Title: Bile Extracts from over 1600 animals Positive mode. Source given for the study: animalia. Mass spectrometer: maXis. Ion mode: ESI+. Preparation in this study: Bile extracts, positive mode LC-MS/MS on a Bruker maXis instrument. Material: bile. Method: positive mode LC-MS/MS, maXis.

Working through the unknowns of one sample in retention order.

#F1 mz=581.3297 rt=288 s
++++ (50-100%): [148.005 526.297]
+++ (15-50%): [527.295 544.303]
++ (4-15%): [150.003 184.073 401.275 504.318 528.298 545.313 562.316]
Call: Likely formula C29H51NO7S ([M+Na]+, ion C29H51NNaO7S+). What was isolated is the M+1 isotope of that ion.

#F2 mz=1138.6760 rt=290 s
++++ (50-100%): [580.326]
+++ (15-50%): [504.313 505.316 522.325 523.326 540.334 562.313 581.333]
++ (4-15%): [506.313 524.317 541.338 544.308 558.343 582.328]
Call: Ion formula probably C58H102N2NaO14S2+. What was isolated is the M+1 isotope of that ion.

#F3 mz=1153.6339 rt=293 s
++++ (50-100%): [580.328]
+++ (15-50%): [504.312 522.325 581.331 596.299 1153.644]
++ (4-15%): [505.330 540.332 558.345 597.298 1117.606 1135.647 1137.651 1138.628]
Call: Ion formula probably C58H102KN2O14S2+. This ion alone may not settle the call. Some main peaks are unassigned, so the spectrum may be mixed.

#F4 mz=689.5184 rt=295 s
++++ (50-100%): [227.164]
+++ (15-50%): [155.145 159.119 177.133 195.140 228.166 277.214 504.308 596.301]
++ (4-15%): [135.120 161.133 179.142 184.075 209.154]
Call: Ion formula probably C38H73O10+. This ion alone may not settle the call.

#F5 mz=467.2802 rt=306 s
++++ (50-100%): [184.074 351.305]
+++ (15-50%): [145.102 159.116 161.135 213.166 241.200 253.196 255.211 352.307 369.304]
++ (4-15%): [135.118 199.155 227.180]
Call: Mass differences fit H3PO4 to 369.304.

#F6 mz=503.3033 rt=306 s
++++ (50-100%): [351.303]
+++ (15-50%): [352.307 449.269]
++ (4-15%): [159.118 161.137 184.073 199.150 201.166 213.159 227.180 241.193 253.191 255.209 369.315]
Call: Composition C26H47O7S+; not identified further. A better scan would help confirm this. Some main peaks are unassigned, so the spectrum may be mixed.

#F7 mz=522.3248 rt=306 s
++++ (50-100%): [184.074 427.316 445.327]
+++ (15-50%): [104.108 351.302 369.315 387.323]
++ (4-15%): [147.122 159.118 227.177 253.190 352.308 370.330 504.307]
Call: Low-mass fragments fit 147.122 C5H15N4O+, 104.108 C5H14NO+. Often a marker: 104.108 (choline); isomers are possible.

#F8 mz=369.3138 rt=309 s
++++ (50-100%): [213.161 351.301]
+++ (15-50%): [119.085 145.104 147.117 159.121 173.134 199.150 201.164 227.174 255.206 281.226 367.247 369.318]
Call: Low-mass fragments fit 147.117 C11H15+, 119.085 C9H11+.

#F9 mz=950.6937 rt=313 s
++++ (50-100%): [413.303 [C27H41O3+] 431.314 [C27H43O4+] 484.362 [C27H50NO6+]]
+++ (15-50%): [414.305 432.320 485.364 489.317]
++ (4-15%): [433.321 449.314 486.375]
Call: Likely formula C27H46O6 ([2M+NH4]+, ion C54H96NO12+). This ion alone may not settle the call.

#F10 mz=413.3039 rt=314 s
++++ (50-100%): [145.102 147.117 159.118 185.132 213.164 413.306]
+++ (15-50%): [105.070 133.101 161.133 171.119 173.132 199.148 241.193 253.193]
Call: Low-mass fragments fit 161.133 C12H17+, 147.117 C11H15+, 133.101 C10H13+, 105.070 C8H9+.

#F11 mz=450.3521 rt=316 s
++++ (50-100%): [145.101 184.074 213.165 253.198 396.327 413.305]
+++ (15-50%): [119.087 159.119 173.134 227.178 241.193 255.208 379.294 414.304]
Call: Unknown.

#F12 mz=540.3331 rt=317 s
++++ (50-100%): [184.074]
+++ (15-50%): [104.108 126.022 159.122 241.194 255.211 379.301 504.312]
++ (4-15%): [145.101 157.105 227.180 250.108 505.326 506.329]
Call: Mass differences fit 2 H2O to 504.312. Low-mass fragments fit 145.101 C11H13+, 104.108 C5H14NO+. Often a marker: 104.108 (choline); isomers are possible. Candidate ion formulas, none certain: C29H50NO6S+ 0.46.

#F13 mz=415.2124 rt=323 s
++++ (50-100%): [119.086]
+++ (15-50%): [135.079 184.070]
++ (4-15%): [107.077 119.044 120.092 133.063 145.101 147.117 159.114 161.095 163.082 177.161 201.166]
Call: Low-mass fragments fit 147.117 C11H15+, 145.101 C11H13+, 119.086 C9H11+.

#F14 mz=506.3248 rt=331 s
++++ (50-100%): [184.074]
++ (4-15%): [104.109 126.024 135.118 [C10H15+] 173.134 [C13H17+] 185.076 215.176 250.109 [C13H16NO4+] 381.310 [C20H46O4P+] 506.328 [C25H49NO7P+ precursor]]
Call: Ion formula probably C25H49NO7P+. Class: Glycerophospholipids.

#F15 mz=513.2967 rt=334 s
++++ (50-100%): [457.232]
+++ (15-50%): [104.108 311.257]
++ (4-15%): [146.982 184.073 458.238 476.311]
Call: Composition C25H46NaO9+; not identified further. A better scan would help confirm this. Some main peaks are unassigned, so the spectrum may be mixed.

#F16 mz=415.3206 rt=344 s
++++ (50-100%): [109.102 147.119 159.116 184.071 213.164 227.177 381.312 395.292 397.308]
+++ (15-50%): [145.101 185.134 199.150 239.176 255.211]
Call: Mass differences fit H2O to 397.308. Low-mass fragments fit 145.101 C11H13+, 109.102 C8H13+.

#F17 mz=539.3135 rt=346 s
++++ (50-100%): [483.247 [C22H40N2NaO6S+ (loss of C4H8)]]
+++ (15-50%): [104.108 184.074]
++ (4-15%): [146.982 337.275 [C21H37O3+] 473.204 484.236 502.332]
Call: Ion formula probably C26H48N2NaO6S+. This ion alone may not settle the call.

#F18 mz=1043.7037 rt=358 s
++++ (50-100%): [184.074]
+++ (15-50%): [522.354]
++ (4-15%): [104.108 [C5H14NO+] 185.076 459.251 485.262 496.339 518.320 519.322 523.358 544.336 545.343 546.353 1043.703 [C52H105N2O14P2+ precursor]]
Call: Likely the lipid LPC 18:1 (C26H52NO7P, [2M+H]+). This ion alone may not settle the call.

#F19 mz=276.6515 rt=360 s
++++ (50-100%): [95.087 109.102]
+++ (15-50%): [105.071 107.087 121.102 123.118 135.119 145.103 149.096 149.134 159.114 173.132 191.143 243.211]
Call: Unknown.

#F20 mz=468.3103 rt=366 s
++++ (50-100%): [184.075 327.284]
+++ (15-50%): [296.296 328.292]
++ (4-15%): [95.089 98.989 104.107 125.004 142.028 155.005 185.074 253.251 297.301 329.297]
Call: Ion formula probably C22H47NO7P+.

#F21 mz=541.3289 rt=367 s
++++ (50-100%): [485.262 [C23H43NaO7P+ (loss of C4H8)]]
+++ (15-50%): [104.108]
++ (4-15%): [146.983 184.074 339.286 486.266 504.346]
Call: Ion formula probably C27H51NaO7P+. This ion alone may not settle the call.

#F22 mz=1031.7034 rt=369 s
++++ (50-100%): [184.074 510.354 522.352]
+++ (15-50%): [104.108 [C5H14NO+] 511.358 523.358]
++ (4-15%): [492.337 504.342 518.325 524.359 1031.704 [C49H106N2NaO14P2+ precursor]]
Call: Ion formula probably C49H106N2NaO14P2+. This ion alone may not settle the call.

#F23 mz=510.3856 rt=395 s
++++ (50-100%): [184.074]
+++ (15-50%): [104.108 [C5H14NO+]]
++ (4-15%): [125.003 185.078 367.323 [C23H43O3+] 507.321 510.389 [C26H57NO6P+ precursor]]
Call: Likely the lipid LPC O-18:0 (C26H56NO6P, [M+H]+).

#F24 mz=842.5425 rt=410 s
++++ (50-100%): [184.073]
+++ (15-50%): [659.485]
++ (4-15%): [104.109 185.078 659.420 660.491 783.438 783.481 [C40H73NaO11P+ (loss of C3H9N)] 784.482 842.543 [C43H82NNaO11P+ precursor]]
Call: Ion formula probably C43H82NNaO11P+.

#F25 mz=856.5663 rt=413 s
++++ (50-100%): [184.074 673.500 797.490 [C41H75NaO11P+ (loss of C3H9N)] 856.569 [C44H84NNaO11P+ precursor]]
+++ (15-50%): [674.504 798.497]
++ (4-15%): [669.471 670.467 [C33H69NO10P+] 671.488 672.486 675.515 795.476 799.500 854.546]
Call: Ion formula probably C44H84NNaO11P+.

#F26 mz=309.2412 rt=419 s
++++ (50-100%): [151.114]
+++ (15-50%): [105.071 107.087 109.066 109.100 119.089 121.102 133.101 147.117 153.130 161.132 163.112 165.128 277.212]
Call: Composition C19H33O3+; not identified further.

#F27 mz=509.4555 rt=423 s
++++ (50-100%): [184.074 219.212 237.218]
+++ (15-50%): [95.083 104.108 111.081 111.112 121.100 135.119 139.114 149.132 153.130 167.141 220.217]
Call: Low-mass fragments fit 149.132 C11H17+, 104.108 C5H14NO+. Often a marker: 104.108 (choline); isomers are possible.

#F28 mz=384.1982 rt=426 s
++++ (50-100%): [233.190 [C16H25O+]]
+++ (15-50%): [163.112 [C11H15O+] 234.193]
++ (4-15%): [121.064 [C8H9O+] 133.095 136.021 [C7H6NS+] 161.099 [C8H17OS+] 162.102 164.118 177.130 [C9H21OS+] 184.078 194.101 [C11H16NS+]]
Call: Ion formula probably C23H30NO2S+.

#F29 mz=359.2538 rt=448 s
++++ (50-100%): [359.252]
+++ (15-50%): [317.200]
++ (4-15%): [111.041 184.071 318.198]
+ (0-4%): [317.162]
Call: Ion formula probably C21H36NaO3+. A better scan would help confirm this.
